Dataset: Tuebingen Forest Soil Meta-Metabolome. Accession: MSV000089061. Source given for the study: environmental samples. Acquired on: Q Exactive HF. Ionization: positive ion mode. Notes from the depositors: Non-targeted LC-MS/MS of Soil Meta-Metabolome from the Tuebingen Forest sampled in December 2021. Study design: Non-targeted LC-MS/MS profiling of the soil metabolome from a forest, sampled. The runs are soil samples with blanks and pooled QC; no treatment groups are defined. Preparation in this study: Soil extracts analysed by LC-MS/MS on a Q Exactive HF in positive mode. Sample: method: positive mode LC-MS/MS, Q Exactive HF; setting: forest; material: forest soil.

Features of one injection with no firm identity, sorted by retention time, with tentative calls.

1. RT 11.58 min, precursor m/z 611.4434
57.071/3 C4H9+
60.045/2
67.936/3
69.071/2 C5H9+
74.097/18
81.070/4 C6H9+
93.070/3 C7H9+
95.086/6 C7H11+
107.086/5 C8H11+
109.101/5 C8H13+
119.086/3 C9H11+
121.101/6
123.117/2
131.086/6
133.101/5
135.117/3
145.101/3
147.117/3
149.096/3 C10H13O+
155.085/2 C12H11+
159.117/5
173.132/45
174.136/3
185.132/5
191.179/4 C14H23+
197.132/4 C15H17+
211.148/5 C16H19+
253.195/10 C19H25+
254.192/3
255.211/11 C19H27+
256.206/17
271.205/4
312.232/6
314.247/3
567.451/3
611.443/100 C40H60NaO3+ precursor
Ion C40H60NaO3+, likely [M+Na]+ of C40H60O3; structure open. Another ion of the same compound would help confirm this.

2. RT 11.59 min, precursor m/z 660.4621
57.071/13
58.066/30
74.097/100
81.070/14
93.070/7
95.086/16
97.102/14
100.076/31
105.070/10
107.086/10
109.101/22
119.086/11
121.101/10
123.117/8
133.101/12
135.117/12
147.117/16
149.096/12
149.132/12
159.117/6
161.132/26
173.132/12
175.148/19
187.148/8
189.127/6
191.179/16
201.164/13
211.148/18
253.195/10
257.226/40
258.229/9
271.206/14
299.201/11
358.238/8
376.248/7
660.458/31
Low-mass fragments fit 149.096 C10H13O+, 119.086 C9H11+, 109.101 C8H13+, 107.086 C8H11+, 105.070 C8H9+, 100.076 C5H10NO+, 97.102 C7H13+, 95.086 C7H11+, 93.070 C7H9+.

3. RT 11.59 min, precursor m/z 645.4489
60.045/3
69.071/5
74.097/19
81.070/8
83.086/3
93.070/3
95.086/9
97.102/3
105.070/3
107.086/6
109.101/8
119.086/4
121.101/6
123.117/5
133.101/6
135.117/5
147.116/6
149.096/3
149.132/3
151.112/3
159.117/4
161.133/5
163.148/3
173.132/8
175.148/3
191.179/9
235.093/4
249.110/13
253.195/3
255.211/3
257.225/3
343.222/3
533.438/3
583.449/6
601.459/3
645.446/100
Losses from the precursor: CO2 to 601.459. Low-mass fragments fit 163.148 C12H19+, 151.112 C10H15O+, 149.096 C10H13O+, 119.086 C9H11+, 109.101 C8H13+, 107.086 C8H11+, 105.070 C8H9+, 97.102 C7H13+, 95.086 C7H11+, 93.070 C7H9+, 83.086 C6H11+, 81.070 C6H9+.

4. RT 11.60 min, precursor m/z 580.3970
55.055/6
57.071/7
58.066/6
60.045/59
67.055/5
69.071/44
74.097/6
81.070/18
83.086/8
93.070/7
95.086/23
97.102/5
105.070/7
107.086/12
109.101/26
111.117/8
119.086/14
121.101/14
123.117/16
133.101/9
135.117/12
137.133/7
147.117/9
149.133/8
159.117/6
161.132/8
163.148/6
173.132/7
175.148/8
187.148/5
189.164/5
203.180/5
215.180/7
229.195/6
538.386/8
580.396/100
Losses from the precursor: C2H2O to 538.386. Low-mass fragments fit 137.133 C10H17+, 119.086 C9H11+, 111.117 C8H15+, 109.101 C8H13+, 107.086 C8H11+, 105.070 C8H9+, 97.102 C7H13+, 95.086 C7H11+, 93.070 C7H9+, 83.086 C6H11+, 81.070 C6H9+, 74.097 C4H12N+.

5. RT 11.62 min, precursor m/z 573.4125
55.055/16 C4H7+
57.071/37 C4H9+
67.055/42 C5H7+
69.070/36 C5H9+
71.086/31 C5H11+
74.097/100
79.055/23 C6H7+
81.070/45 C6H9+
83.086/16 C6H11+
85.102/16 C6H13+
93.070/44 C7H9+
95.086/53 C7H11+
97.101/14 C7H13+
105.070/11 C8H9+
107.086/39 C8H11+
109.102/31 C8H13+
119.086/17 C9H11+
121.102/25
123.117/13
133.101/23
135.117/80
137.132/13 C10H17+
147.117/13
149.132/17
155.143/26 C10H19O+
159.117/13
163.148/19 C12H19+
173.132/35
185.132/12
191.179/46 C14H23+
379.282/17 C21H40NaO4+ loss of C12H18O2
381.299/59 C23H41O4+ loss of C10H17NaO2
382.300/15
401.266/12 C23H38NaO4+ loss of C10H20O2
403.282/41 C23H40NaO4+ loss of C10H18O2
404.285/11
Ion formula probably C33H58NaO6+. Another ion of the same compound would help confirm this.

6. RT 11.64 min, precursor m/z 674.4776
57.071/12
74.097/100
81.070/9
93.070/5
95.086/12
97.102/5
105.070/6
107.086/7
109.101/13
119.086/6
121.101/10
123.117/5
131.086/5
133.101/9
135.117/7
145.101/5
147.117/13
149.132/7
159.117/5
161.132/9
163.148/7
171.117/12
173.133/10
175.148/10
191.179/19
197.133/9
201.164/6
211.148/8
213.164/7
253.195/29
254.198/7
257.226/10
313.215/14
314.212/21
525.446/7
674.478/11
Low-mass fragments fit 163.148 C12H19+, 119.086 C9H11+, 109.101 C8H13+, 107.086 C8H11+, 105.070 C8H9+, 97.102 C7H13+, 95.086 C7H11+, 93.070 C7H9+.

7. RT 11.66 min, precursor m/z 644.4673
57.071/17 C4H9+
60.045/9 C2H6NO+
69.071/9 C5H9+
74.097/100 C4H12N+
81.070/18 C6H9+
83.086/6 C6H11+
93.070/8 C7H9+
95.086/21 C7H11+
97.102/8 C7H13+
105.070/7 C8H9+
107.086/12 C8H11+
109.101/20 C8H13+
119.086/9 C9H11+
121.101/12
123.117/13
131.086/7
133.101/16
135.117/12
145.101/8
147.117/12
149.096/10 C10H13O+
149.132/9
159.117/10
161.133/12
173.133/24
175.148/11 C13H19+
185.133/7
187.148/6 C14H19+
191.179/23 C14H23+
201.164/6 C15H21+
253.195/7 C19H25+
255.210/10 C19H27+
257.226/11 C19H29+
283.205/11 C20H27O+
284.202/12 C19H26NO+
342.245/7
Ion formula probably C42H62NO4+.

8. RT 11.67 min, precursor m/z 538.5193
55.055/1
57.071/12 C4H9+
60.045/2
67.055/2
69.070/3
71.086/2
74.097/100 C4H12N+
75.100/5
81.070/5 C6H9+
83.086/2
89.060/4
93.070/2
95.086/6 C7H11+
97.102/2
100.112/3
105.070/1
107.086/3
109.102/5 C8H13+
119.086/2
121.101/3
123.117/3
133.086/2
133.101/2
135.117/3
137.133/1
145.101/1
146.117/2
147.117/2
149.132/3
159.117/1
163.148/2
173.133/3
175.148/1
191.179/5 C14H23+
201.163/1
337.263/5
Ion formula probably C34H68NO3+.

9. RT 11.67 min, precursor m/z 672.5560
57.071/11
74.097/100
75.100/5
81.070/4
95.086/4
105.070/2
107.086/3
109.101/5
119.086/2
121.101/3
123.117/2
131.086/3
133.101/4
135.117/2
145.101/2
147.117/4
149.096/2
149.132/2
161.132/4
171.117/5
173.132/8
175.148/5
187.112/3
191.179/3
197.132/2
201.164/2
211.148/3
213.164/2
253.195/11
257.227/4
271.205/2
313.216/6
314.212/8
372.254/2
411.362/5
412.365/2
Candidate ion formulas, none certain: C42H74NO5+ 0.85. If C42H74NO5+: assigned ions: 411.362 C29H47O+, 314.212 C20H28NO2+, 313.216 C21H29O2+, 253.195 C19H25+, 175.148 C13H19+, 109.101 C8H13+, 95.086 C7H11+, 57.071 C4H9+.

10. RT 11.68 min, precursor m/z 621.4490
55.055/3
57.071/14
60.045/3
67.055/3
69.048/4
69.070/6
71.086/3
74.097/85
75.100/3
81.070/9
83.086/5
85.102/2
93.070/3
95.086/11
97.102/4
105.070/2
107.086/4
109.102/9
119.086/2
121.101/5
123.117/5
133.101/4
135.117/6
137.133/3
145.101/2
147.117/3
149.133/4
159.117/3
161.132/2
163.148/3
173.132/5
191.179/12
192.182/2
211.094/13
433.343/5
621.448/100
Ion formula probably C38H62NaO5+. Another ion of the same compound would help confirm this.

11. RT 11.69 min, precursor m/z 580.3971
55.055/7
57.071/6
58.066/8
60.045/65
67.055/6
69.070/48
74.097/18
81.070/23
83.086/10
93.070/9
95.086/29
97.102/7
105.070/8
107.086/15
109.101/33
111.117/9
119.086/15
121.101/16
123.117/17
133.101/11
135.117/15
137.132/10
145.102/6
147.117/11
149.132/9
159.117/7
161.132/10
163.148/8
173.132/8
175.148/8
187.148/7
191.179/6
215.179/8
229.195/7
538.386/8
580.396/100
Losses from the precursor: C2H2O to 538.386. Low-mass fragments fit 163.148 C12H19+, 137.132 C10H17+, 119.086 C9H11+, 111.117 C8H15+, 109.101 C8H13+, 107.086 C8H11+, 105.070 C8H9+, 97.102 C7H13+, 95.086 C7H11+, 93.070 C7H9+, 83.086 C6H11+, 81.070 C6H9+.

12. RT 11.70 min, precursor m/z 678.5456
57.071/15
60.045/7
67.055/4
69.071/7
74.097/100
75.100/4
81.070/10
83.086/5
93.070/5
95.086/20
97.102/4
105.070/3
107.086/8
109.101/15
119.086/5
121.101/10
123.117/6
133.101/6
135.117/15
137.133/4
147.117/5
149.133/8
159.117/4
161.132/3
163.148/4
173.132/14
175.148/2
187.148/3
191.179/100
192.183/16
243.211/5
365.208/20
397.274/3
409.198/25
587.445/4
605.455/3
Low-mass fragments fit 119.086 C9H11+, 109.101 C8H13+, 107.086 C8H11+, 95.086 C7H11+, 83.086 C6H11+, 81.070 C6H9+.

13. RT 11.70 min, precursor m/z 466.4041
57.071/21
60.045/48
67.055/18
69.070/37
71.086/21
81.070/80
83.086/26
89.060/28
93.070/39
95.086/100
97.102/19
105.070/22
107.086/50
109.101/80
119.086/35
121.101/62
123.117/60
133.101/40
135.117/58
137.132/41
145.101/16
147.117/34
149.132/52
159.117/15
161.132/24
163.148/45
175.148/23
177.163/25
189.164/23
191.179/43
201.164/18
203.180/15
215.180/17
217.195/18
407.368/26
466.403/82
Low-mass fragments fit 163.148 C12H19+, 137.132 C10H17+, 119.086 C9H11+, 109.101 C8H13+, 107.086 C8H11+, 105.070 C8H9+, 97.102 C7H13+, 95.086 C7H11+, 93.070 C7H9+, 89.060 C4H9O2+, 83.086 C6H11+, 81.070 C6H9+, 71.086 C5H11+.

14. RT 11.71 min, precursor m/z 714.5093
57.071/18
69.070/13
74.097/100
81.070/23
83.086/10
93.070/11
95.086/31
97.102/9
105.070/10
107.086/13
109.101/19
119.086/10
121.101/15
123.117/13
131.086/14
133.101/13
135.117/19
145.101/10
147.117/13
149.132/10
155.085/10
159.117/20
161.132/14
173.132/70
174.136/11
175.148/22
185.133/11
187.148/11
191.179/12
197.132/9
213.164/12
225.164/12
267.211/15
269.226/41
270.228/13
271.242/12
Low-mass fragments fit 155.085 C12H11+, 119.086 C9H11+, 109.101 C8H13+, 107.086 C8H11+, 105.070 C8H9+, 97.102 C7H13+, 95.086 C7H11+, 93.070 C7H9+, 83.086 C6H11+, 81.070 C6H9+, 69.070 C5H9+.

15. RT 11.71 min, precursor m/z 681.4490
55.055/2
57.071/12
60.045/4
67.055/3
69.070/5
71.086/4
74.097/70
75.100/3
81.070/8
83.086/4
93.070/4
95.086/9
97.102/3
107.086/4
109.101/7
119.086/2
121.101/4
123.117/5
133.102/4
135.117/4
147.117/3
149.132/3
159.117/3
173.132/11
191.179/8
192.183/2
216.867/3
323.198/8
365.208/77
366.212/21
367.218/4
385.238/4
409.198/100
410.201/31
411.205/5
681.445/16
Low-mass fragments fit 109.101 C8H13+, 95.086 C7H11+.
